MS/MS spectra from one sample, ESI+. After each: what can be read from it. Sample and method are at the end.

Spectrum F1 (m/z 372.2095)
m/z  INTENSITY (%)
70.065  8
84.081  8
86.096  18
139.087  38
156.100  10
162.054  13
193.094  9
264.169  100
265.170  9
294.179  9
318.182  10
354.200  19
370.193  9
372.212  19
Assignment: Losses from the precursor: H2O to 354.200. Small ions: 86.096 C5H12N+, 84.081 C5H10N+, 70.065 C4H8N+. RT 1.5 min.

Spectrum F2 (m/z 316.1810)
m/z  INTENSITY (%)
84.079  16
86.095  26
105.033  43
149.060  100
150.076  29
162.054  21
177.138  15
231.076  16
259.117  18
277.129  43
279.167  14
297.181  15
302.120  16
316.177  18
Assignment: Small ions: 86.095 C5H12N+, 84.079 C5H10N+. RT 1.5 min.

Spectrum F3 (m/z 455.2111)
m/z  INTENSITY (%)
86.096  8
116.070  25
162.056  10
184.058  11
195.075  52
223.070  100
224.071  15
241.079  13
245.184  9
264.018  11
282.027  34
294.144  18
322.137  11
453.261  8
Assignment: Small ions: 116.070 C5H10NO2+, 86.096 C5H12N+. RT 1.6 min.

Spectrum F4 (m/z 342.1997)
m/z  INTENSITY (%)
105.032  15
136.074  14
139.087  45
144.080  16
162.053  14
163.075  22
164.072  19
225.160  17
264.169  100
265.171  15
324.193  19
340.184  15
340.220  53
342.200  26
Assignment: Unknown. RT 1.6 min.

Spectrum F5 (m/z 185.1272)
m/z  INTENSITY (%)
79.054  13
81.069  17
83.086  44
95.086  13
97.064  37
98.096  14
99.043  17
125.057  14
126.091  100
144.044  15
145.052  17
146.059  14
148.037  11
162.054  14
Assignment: Small ions: 98.096 C6H12N+, 83.086 C6H11+. Candidate ion formulas, none certain: C9H17N2O2+ (score 0.13, explains 62%). RT 1.7 min.

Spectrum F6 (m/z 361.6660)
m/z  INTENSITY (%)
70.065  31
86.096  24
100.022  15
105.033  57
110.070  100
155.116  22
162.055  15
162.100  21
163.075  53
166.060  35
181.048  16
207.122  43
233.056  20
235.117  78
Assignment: Small ions: 86.096 C5H12N+, 70.065 C4H8N+. RT 1.7 min.

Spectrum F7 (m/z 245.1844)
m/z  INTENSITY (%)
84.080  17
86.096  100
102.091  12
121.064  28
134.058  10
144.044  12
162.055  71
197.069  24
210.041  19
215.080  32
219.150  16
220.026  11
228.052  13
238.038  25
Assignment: Ion formula C12H25N2O3+; adduct and structure open. A better scan would help confirm this. Some main peaks are unassigned, so the spectrum may be mixed. RT 1.7 min.

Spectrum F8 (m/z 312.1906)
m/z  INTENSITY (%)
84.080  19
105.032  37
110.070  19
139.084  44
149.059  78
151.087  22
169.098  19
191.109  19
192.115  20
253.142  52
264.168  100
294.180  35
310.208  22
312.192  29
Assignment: Losses from the precursor: H2O to 294.180. Small ions: 84.080 C5H10N+. RT 1.8 min.

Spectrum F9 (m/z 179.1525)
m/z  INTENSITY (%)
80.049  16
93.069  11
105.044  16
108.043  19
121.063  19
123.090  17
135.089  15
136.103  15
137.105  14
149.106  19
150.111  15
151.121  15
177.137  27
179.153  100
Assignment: Losses from the precursor: C2H4 to 151.121, C3H6 to 137.105, C4H8 to 123.090. RT 1.8 min.

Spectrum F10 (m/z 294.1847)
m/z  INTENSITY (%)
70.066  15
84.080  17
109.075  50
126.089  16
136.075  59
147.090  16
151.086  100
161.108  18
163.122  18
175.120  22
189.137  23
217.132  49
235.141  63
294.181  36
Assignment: Small ions: 84.080 C5H10N+, 70.066 C4H8N+. RT 1.8 min.

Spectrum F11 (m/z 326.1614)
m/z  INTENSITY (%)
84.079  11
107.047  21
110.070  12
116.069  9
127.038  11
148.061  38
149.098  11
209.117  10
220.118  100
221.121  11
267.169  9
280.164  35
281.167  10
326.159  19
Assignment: Small ions: 116.069 C5H10NO2+, 84.079 C5H10N+. RT 1.8 min.

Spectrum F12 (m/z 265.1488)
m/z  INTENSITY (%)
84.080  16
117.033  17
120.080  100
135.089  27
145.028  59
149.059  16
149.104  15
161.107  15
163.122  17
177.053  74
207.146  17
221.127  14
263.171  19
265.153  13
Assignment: Small ions: 84.080 C5H10N+. RT 1.9 min.

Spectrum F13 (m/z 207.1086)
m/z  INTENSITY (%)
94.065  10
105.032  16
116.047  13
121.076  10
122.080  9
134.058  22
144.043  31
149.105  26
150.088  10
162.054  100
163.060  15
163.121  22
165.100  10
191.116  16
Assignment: Small ions: 122.080 C4H12NO3+. RT 1.9 min.

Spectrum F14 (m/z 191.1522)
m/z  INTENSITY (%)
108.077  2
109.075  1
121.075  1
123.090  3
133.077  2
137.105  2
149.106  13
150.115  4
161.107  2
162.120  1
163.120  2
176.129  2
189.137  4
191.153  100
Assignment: Losses from the precursor: C2H4 to 163.120, C3H6 to 149.106, C5H8 to 123.090. RT 1.9 min.

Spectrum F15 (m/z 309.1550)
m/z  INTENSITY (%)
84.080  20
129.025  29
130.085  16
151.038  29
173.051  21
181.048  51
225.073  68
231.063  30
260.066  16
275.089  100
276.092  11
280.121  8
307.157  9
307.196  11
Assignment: Small ions: 84.080 C5H10N+. RT 1.9 min.

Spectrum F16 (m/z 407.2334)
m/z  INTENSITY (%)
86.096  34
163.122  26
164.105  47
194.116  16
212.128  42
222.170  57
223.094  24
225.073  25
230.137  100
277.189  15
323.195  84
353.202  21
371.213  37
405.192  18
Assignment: Losses from the precursor: 2 H2O to 371.213, 3 H2O to 353.202. Small ions: 86.096 C5H12N+. RT 1.9 min.

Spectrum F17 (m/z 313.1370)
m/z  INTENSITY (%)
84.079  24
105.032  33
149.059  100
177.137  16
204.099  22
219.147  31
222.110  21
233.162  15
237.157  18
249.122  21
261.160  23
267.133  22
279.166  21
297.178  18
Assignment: Losses from the precursor: CH2O2 to 267.133, CH2O2 + H2O to 249.122. Small ions: 84.079 C5H10N+. RT 1.9 min.

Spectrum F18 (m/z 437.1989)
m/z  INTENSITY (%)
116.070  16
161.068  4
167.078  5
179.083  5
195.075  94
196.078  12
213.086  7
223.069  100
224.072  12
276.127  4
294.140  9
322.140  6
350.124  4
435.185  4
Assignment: Tentative composition C20H29N4O7+. Confidence 0.58. RT 2.0 min.
Peak assignments: 116.070 C5H10NO2+ | 161.068 C4H9N4O3+ | 179.083 C9H11N2O2+ | 223.069 C5H11N4O6+ | 322.140 C15H20N3O5+ | 350.124 C17H20NO7+ (C3H9N3 lost)

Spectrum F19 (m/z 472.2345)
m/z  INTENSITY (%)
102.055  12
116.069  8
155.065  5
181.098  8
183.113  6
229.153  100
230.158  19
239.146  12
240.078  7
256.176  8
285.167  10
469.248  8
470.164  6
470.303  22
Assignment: Small ions: 116.069 C5H10NO2+, 102.055 C4H8NO2+. RT 2.0 min.

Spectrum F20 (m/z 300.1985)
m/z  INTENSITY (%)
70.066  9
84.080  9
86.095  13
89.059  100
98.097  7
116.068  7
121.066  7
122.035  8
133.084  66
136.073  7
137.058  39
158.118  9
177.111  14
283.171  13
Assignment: Losses from the precursor: NH3 to 283.171. Small ions: 98.097 C6H12N+, 89.059 C4H9O2+, 86.095 C5H12N+, 84.080 C5H10N+, 70.066 C4H8N+. RT 2.0 min.

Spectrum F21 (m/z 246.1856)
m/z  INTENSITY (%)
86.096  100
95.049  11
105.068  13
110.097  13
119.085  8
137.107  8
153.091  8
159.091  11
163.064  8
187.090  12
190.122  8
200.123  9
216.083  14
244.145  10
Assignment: Tentative composition C16H24NO+. Confidence 0.62. RT 2.1 min.
Peak assignments: 86.096 C5H12N+ | 95.049 C6H7O+ | 110.097 C7H12N+ | 119.085 C9H11+ | 190.122 C12H16NO+ (C4H8 lost)

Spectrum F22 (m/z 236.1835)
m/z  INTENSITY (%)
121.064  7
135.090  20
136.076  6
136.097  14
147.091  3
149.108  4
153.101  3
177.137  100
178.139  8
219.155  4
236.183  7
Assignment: Candidate ion formulas, none certain: C11H26NO4+ (score 0.08, explains 61%). RT 2.1 min.

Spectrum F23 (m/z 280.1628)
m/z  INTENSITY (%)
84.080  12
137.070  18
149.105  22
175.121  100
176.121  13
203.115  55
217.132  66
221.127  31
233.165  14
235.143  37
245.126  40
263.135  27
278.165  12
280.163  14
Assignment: Losses from the precursor: NH3 to 263.135, H2O + NH3 to 245.126, CH3NO to 235.143. Small ions: 84.080 C5H10N+. RT 2.1 min.

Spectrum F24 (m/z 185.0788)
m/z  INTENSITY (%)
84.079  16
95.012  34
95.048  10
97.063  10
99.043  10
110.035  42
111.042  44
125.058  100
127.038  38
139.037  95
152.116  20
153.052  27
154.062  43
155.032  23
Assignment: Losses from the precursor: CH4O to 153.052, C2H6O to 139.037, C2H4O2 to 125.058. RT 2.2 min.

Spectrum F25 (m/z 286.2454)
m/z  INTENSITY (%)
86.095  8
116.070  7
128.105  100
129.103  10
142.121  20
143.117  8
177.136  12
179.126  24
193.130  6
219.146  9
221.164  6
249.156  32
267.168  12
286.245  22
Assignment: Small ions: 116.070 C5H10NO2+, 86.095 C5H12N+. RT 2.2 min.

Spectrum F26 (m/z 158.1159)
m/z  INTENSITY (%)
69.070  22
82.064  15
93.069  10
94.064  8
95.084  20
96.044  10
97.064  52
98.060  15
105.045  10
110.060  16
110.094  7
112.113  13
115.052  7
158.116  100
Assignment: Small ions: 69.070 C5H9+. RT 2.2 min.

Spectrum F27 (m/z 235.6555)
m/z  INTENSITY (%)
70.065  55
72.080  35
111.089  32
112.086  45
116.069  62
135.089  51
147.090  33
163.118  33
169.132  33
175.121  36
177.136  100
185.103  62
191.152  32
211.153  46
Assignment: No confident match or formula. RT 2.2 min.

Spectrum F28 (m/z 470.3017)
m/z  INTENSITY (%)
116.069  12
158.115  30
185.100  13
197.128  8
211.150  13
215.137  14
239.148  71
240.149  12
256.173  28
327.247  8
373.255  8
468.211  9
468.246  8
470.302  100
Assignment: No annotation. RT 2.2 min.

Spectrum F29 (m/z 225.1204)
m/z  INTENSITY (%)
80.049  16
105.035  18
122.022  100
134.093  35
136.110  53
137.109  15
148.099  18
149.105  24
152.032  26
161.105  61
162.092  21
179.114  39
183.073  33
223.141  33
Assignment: Losses from the precursor: C3H6 to 183.073, CH2O2 to 179.114, CH2O2 + H2O to 161.105. Small ions: 137.109 C8H13N2+. RT 2.3 min.

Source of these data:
Sample origin: Homo sapiens
Acquired on: impact
Sample metadata: extract: methanol-water (1:1); method: C18 reverse phase, positive ESI, Bruker Maxis Impact; material: feces; clinical group: healthy
Data set: SEED Grants - - Fecal
Repository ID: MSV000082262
